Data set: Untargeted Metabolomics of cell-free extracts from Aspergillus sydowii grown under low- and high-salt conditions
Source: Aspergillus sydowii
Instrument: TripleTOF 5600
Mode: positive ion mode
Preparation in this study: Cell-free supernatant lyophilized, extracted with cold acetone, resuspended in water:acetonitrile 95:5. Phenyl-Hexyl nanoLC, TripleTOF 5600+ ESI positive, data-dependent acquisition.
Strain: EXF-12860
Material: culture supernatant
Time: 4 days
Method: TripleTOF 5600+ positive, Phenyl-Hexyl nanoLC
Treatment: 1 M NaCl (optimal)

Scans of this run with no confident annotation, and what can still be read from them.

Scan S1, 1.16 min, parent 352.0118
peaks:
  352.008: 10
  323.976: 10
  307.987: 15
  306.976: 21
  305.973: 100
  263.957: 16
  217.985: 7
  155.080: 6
No formula scored well. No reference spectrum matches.

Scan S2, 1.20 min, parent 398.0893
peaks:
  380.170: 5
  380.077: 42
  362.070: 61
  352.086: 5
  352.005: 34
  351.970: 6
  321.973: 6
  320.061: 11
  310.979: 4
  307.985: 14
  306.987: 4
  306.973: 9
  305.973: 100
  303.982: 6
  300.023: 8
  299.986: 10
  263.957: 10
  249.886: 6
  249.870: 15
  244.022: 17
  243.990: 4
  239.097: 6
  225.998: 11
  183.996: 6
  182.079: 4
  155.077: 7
Precursor loses H2O to 380.077, 2 H2O to 362.070. No formula scored well. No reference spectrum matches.

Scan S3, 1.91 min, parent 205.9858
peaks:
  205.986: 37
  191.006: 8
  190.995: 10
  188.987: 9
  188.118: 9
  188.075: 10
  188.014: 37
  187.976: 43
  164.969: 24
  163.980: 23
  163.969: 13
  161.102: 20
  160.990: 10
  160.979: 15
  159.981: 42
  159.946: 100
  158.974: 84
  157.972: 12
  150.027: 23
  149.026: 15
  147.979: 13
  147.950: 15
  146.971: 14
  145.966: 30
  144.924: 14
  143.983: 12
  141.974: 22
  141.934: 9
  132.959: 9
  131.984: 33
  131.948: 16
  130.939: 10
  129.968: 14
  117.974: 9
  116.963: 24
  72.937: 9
Likely inorganic or metal-containing ion.

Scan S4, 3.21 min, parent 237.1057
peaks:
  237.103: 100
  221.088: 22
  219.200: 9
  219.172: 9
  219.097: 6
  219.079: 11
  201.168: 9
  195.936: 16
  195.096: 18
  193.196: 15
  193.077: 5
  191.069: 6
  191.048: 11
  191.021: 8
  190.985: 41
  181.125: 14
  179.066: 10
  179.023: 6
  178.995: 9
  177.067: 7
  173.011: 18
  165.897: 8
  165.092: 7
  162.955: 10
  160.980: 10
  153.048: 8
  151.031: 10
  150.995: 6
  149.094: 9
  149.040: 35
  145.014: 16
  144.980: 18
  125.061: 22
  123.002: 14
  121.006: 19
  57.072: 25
Precursor loses C2H2O to 195.096. No formula scored well. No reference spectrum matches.

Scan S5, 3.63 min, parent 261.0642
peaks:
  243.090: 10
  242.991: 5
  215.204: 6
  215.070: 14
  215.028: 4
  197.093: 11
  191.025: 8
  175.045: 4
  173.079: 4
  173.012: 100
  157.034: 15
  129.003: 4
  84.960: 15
Formula candidates: C7H19O6P2+, score 0.19. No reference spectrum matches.

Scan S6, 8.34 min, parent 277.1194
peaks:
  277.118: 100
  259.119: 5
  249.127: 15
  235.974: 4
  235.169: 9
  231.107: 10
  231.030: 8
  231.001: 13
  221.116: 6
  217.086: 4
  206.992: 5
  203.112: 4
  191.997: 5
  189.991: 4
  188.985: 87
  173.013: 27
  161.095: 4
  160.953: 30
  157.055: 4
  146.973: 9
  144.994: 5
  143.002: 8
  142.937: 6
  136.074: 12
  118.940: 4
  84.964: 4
Tentative composition C14H17N2O4+. This spectrum alone may not be enough to confirm it.

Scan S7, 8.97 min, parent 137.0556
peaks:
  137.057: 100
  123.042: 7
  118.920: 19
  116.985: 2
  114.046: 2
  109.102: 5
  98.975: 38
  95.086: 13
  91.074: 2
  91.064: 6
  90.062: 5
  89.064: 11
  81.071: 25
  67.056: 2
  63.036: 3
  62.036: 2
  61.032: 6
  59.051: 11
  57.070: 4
No formula scored well. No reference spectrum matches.

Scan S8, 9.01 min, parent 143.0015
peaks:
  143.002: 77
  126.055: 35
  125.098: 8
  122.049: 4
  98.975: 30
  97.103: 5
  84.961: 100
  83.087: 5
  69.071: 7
No formula scored well. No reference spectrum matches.
